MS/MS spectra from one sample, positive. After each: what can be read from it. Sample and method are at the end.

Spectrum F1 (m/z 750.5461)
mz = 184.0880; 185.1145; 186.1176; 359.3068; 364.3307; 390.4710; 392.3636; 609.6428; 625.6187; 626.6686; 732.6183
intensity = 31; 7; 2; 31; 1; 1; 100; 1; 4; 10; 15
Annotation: Ion formula probably C43H77NO7P+. This scan alone may not settle the call. It comes off at 21.0 min.

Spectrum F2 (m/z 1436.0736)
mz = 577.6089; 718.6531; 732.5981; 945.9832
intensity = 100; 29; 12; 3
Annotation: Ion formula probably C78H153N2O16P2+. Another ion of the same compound would help confirm this. Some main peaks are unassigned, so the spectrum may be mixed. It comes off at 21.0 min.

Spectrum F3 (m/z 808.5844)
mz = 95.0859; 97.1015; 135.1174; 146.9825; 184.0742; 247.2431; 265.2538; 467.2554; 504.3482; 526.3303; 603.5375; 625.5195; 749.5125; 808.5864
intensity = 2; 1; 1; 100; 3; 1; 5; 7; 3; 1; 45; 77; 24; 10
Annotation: Composition C44H84NNaO8P+; not identified further. Likely class: Glycerophospholipids. It comes off at 20.8 min.
Peak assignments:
- 808.5864: C44H84NNaO8P+ precursor
- 749.5125: C41H75NaO8P+
- 603.5375: C39H71O4+
- 467.2554: C23H41NaO6P+
- 265.2538: C18H33O+
- 146.9825: C2H5NaO4P+

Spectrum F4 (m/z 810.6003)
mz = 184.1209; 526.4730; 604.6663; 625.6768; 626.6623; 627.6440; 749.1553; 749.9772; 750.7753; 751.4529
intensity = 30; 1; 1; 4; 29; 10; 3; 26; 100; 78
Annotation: Ion formula probably C46H85NO8P+. This scan alone may not settle the call. Some main peaks are unassigned, so the spectrum may be mixed. It comes off at 20.8 min.

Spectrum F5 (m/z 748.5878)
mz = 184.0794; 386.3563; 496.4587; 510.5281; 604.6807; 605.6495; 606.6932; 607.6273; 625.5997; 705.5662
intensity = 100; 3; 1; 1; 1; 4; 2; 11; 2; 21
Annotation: Composition C41H83NO8P+; not identified further. Some main peaks are unassigned, so the spectrum may be mixed. It comes off at 21.1 min.

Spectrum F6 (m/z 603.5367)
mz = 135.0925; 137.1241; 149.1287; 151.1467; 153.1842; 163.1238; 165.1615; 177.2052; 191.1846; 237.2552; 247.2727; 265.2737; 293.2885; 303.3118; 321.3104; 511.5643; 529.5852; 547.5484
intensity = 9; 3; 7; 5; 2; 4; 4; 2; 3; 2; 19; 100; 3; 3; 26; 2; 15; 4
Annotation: Composition C39H71O4+; not identified further. This scan alone may not settle the call. Some main peaks are unassigned, so the spectrum may be mixed. It comes off at 21.1 min.

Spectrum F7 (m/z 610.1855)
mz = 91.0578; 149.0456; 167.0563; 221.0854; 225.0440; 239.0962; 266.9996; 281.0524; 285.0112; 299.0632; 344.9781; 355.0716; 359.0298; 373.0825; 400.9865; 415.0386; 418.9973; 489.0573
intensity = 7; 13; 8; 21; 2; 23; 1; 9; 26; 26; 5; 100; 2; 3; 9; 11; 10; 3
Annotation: Likely siloxane background ion. It comes off at 20.7 min.

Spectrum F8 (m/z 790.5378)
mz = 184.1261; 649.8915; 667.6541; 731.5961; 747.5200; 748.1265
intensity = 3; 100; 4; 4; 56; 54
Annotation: Ion formula probably C43H78NNaO8P+. This scan alone may not settle the call. Some main peaks are unassigned, so the spectrum may be mixed. It comes off at 21.3 min.

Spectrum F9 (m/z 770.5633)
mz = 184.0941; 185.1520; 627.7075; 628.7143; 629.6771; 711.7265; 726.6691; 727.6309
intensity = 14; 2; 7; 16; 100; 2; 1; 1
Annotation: Ion formula probably C43H79NO8P+. The selected precursor is its M+2 isotope peak. It comes off at 21.2 min.

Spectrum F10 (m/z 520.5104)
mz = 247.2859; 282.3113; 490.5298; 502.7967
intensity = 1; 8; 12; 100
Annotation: Likely inorganic or metal-containing ion. This scan alone may not settle the call. It comes off at 20.9 min.

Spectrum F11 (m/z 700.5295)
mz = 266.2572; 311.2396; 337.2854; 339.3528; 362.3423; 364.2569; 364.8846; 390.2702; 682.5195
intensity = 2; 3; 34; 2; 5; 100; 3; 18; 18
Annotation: Composition C39H75NO7P+; not identified further. This scan alone may not settle the call. Some main peaks are unassigned, so the spectrum may be mixed. It comes off at 20.6 min.

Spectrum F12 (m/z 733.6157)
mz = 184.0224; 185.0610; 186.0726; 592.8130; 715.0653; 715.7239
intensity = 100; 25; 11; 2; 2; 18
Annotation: Ion formula probably C41H84N2O6P+. The selected precursor is its M+2 isotope peak. It comes off at 20.6 min.

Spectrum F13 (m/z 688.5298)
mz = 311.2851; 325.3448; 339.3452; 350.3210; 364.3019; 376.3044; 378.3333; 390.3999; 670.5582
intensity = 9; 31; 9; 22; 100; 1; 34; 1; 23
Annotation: Likely formula C38H74NO7P ([M+H]+, ion C38H75NO7P+). Likely class: Glycerophospholipids. This scan alone may not settle the call. It comes off at 21.2 min.
Peak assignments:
- 364.3019: C26H38N+

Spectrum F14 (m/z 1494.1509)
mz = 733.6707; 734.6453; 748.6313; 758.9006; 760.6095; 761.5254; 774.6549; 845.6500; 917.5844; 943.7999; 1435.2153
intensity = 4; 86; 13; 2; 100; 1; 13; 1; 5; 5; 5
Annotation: Ion formula probably C80H164N2NaO16P2+. Another ion of the same compound would help confirm this. Some main peaks are unassigned, so the spectrum may be mixed. It comes off at 20.5 min.

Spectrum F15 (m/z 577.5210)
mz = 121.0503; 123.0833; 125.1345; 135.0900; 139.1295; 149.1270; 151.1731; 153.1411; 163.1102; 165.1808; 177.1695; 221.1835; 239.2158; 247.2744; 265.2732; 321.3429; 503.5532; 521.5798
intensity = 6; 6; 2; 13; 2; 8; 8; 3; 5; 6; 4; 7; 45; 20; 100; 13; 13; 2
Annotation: Composition C37H69O4+; not identified further. This scan alone may not settle the call. Some main peaks are unassigned, so the spectrum may be mixed. It comes off at 21.0 min.

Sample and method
Species: Homo sapiens
MS platform: LTQ Orbitrap Velos
Time: 48 h
Strain: HEK293T
Material: cells
Treatment: viral protein NSP13 plasmid
Study: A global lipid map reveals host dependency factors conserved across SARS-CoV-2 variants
